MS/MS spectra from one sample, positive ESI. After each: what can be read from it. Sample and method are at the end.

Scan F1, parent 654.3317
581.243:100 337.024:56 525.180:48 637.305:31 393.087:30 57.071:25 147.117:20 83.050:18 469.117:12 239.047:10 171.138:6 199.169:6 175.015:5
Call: Assigned ions: 581.243 C29H43O8P2+, 525.180 C25H35O8P2+, 337.024 C11H15O8P2+. [M+NH4]+ of C33H50O8P2; best candidate, uncertain: CC(C)(C)c1ccc(OP2(=O)OCC3(CO2)COP(=O)(Oc2ccc(C(C)(C)C)cc2C(C)(C)C)OC3)c(C(C)(C)C)c1. RT 11.3 min.
Structure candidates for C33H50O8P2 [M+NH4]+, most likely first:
0.64 CC(C)(C)c1ccc(OP2(=O)OCC3(CO2)COP(=O)(Oc2ccc(C(C)(C)C)cc2C(C)(C)C)OC3)c(C(C)(C)C)c1
0.36 not listed

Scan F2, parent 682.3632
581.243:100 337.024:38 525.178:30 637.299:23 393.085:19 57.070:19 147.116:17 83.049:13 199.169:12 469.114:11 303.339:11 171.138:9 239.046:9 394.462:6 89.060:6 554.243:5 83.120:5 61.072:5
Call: By mass alone: 171.138 C10H19O2+, 89.060 C4H9O2+, 83.049 C5H7O+, 57.070 C4H9+. No formula scored well. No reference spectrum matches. RT 11.4 min.

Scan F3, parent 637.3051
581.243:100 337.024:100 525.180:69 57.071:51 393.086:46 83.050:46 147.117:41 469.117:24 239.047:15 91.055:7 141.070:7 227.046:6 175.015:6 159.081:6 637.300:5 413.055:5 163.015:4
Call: Losses from the precursor: C4H8 to 581.243. Tentative composition C33H51O8P2+. RT 11.4 min.
Structure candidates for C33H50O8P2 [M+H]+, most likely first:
0.49 CC(C)(C)c1ccc(OP2(=O)OCC3(CO2)COP(=O)(Oc2ccc(C(C)(C)C)cc2C(C)(C)C)OC3)c(C(C)(C)C)c1
0.51 not listed

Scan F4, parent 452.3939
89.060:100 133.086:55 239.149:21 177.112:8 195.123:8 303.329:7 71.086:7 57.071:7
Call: [M+NH4]+ of C24H50O6; a weak lead is CCCCCCCCCCCCCCOCCOCCOCCOCCOCCO or something close to it. RT 11.4 min.
Structure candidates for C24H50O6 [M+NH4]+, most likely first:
0.43 CCCCCCCCCCCCCCOCCOCCOCCOCCOCCO
0.57 not listed

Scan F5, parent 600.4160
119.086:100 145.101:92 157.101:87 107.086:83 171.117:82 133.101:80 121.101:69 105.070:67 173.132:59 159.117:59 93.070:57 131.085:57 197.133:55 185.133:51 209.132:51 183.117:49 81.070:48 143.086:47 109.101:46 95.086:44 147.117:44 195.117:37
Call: By mass alone: 171.117 C13H15+, 145.101 C11H13+, 133.101 C10H13+, 119.086 C9H11+, 107.086 C8H11+. No formula scored well. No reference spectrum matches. RT 11.4 min.

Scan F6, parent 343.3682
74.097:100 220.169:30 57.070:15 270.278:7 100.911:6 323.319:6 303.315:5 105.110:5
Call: Tentative formulas, best first: C21H47N2O+, score 0.53. If right, neutral C21H46N2O, [M+H]+. Assuming C21H47N2O+: assigned ions: 74.097 C4H12N+, 57.070 C4H9+. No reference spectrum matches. RT 11.4 min.

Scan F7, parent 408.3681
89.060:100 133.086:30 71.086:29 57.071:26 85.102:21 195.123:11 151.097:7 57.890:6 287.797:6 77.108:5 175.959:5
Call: Fragments: 195.123 C8H19O5+, 85.102 C6H13+, 71.086 C5H11+, 57.071 C4H9+. [M+NH4]+ of C22H46O5; a weak lead is 2-[2-[2-(2-tetradecoxyethoxy)ethoxy]ethoxy]ethanol, CCCCCCCCCCCCCCOCCOCCOCCOCCO or something close to it. RT 11.5 min.
Structure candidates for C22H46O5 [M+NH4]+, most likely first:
0.67 2-[2-[2-(2-tetradecoxyethoxy)ethoxy]ethoxy]ethanol, CCCCCCCCCCCCCCOCCOCCOCCOCCO
0.33 not listed

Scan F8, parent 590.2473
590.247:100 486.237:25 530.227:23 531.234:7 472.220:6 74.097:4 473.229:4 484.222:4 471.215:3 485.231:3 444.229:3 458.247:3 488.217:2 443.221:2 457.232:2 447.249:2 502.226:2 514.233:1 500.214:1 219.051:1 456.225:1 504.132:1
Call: Losses from the precursor: C2H4O2 to 530.227. By mass alone: 74.097 C4H12N+. Tentative formulas, best first: C30H37N3NaO8+, score 0.16. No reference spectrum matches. RT 11.6 min.

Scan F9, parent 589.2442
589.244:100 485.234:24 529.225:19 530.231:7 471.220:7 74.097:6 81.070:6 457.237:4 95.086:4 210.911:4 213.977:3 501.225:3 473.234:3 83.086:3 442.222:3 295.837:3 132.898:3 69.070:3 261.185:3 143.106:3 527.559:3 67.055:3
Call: Losses from the precursor: C2H4O2 to 529.225. By mass alone: 95.086 C7H11+, 83.086 C6H11+, 81.070 C6H9+, 74.097 C4H12N+, 69.070 C5H9+. No formula scored well. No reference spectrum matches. RT 11.6 min.

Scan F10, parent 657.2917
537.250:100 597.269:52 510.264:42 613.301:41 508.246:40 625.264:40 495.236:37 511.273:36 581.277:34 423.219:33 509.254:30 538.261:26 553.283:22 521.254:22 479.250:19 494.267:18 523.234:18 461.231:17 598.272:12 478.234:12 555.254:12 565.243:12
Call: Peaks explained: 581.277 C34H37N4O5+, 508.246 C28H34N3O6+. Ion C36H41N4O8+, likely [M+H]+ of C36H40N4O8; structure open. RT 11.6 min.

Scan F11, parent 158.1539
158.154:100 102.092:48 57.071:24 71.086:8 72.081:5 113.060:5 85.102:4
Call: Losses from the precursor: C4H8 to 102.092. Ion C9H20NO+, likely [M+H]+ of C9H19NO; structure open. RT 11.7 min.

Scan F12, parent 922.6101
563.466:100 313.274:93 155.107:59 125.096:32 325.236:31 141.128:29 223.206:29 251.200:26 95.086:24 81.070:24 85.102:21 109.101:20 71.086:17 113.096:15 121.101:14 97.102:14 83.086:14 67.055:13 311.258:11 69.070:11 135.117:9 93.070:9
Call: By mass alone: 141.128 C9H17O+, 125.096 C8H13O+, 95.086 C7H11+, 85.102 C6H13+, 81.070 C6H9+. No formula scored well. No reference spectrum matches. RT 11.7 min.

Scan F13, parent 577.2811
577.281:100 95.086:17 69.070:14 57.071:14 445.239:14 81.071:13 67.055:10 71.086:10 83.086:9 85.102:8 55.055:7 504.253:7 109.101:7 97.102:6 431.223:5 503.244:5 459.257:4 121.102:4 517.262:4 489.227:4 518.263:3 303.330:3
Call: Losses from the precursor: C2H4O2 to 517.262. By mass alone: 95.086 C7H11+, 81.071 C6H9+, 71.086 C5H11+, 69.070 C5H9+, 67.055 C5H7+. No formula scored well. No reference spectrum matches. RT 11.7 min.

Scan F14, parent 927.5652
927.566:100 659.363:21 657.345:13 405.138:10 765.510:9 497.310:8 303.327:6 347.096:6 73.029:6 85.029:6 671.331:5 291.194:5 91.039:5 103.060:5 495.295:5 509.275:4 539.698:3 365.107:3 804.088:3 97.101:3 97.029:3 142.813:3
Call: By mass alone: 97.101 C7H13+, 97.029 C5H5O2+, 91.039 C3H7O3+, 85.029 C4H5O2+, 73.029 C3H5O2+. No formula scored well. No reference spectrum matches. RT 11.7 min.

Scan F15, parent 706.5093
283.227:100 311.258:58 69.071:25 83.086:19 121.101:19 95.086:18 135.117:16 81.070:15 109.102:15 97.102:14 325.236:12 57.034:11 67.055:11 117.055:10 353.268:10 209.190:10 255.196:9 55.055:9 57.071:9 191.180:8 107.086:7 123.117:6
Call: By mass alone: 135.117 C10H15+, 121.101 C9H13+, 95.086 C7H11+, 83.086 C6H11+, 69.071 C5H9+. No formula scored well. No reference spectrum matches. RT 11.8 min.

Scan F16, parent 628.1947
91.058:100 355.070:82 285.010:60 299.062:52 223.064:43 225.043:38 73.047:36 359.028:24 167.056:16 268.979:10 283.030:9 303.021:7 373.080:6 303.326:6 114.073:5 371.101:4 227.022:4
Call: Likely siloxane background ion. RT 11.8 min.

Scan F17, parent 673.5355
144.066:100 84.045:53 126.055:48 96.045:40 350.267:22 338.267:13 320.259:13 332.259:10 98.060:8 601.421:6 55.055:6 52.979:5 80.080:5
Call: Tentative formulas, best first: C37H73N2O8+, score 0.54. Assuming C37H73N2O8+: peaks explained: 144.066 C6H10NO3+, 126.055 C6H8NO2+, 84.045 C4H6NO+. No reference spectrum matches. RT 12.0 min.

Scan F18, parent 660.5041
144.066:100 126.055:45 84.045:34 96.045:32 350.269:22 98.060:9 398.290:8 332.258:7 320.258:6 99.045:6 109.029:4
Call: By mass alone: 144.066 C6H10NO3+, 126.055 C6H8NO2+, 98.060 C5H8NO+, 96.045 C5H6NO+, 84.045 C4H6NO+. Often a marker: 84.045 (glutamate or glutamine fragment); isomers are possible. No formula scored well. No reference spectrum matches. RT 12.0 min.

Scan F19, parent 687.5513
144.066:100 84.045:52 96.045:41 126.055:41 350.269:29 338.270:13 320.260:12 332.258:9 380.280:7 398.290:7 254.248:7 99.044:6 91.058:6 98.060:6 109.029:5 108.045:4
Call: Fragment formulas: 144.066 C6H10NO3+, 84.045 C4H6NO+. Ion C38H75N2O8+, likely [M+H]+ of C38H74N2O8; structure open. RT 12.0 min.
Structure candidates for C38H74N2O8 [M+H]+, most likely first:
0.06 CC(C)CCCCCCCCCCC(O)CC(=O)NC1C(O)OC(CO)C(O)C1NC(=O)CC(O)CCCCCCCCCCC(C)C (in silico)
0.05 CCCCCCCCCCCCCC(O)CC(=O)NC1C(O)OC(CO)C(O)C1NC(=O)CC(O)CCCCCCCCCCCCC (in silico)
0.89 not listed

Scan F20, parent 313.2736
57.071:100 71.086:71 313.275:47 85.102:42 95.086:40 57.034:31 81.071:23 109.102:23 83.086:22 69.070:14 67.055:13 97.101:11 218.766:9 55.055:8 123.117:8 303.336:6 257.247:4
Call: Peaks explained: 85.102 C6H13+, 71.086 C5H11+, 57.071 C4H9+. Likely the lipid MG 16:0 (C19H38O4, [M+H-H2O]+). RT 12.1 min.

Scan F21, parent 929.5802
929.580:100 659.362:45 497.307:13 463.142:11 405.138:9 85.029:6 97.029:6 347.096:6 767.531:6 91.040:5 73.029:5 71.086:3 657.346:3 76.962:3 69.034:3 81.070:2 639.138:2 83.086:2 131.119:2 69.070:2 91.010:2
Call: Losses from the precursor: C6H10O5 to 767.531. By mass alone: 97.029 C5H5O2+, 91.040 C3H7O3+, 85.029 C4H5O2+, 81.070 C6H9+, 73.029 C3H5O2+. No formula scored well. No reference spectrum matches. RT 12.2 min.

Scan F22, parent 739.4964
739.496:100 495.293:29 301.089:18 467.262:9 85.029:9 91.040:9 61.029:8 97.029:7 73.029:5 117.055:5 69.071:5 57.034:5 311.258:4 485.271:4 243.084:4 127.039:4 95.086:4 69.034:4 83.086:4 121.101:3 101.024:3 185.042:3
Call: By mass alone: 117.055 C5H9O3+, 97.029 C5H5O2+, 91.040 C3H7O3+, 85.029 C4H5O2+, 69.071 C5H9+. No formula scored well. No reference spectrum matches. RT 12.3 min.

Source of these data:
Sample origin: Synechococcus elongatus
MS platform: Q Exactive HF
Preparation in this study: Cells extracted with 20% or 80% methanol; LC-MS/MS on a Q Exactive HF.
Extract: 80% methanol
Genotype: wild type
Strain: PCC 7942
Data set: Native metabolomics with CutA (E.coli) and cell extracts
